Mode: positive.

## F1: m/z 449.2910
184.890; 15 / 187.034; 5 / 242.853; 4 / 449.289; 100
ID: Best ion formula, uncertain: C24H42NaO6+. Another ion of the same compound would help confirm this. Retention 10.0 min.

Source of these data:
Species: Homo sapiens
Acquired on: maXis
Preparation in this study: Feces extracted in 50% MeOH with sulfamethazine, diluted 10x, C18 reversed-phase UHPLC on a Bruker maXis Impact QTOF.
Sample: extract: 50% methanol; clinical group: HIV infection with opioid and methamphetamine addiction; method: C18 RP-UHPLC, Bruker maXis Impact; treatment: with buffer; material: feces
Project: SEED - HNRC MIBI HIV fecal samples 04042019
Keywords: CMI, SEED, HIV, fecal, Human
MassIVE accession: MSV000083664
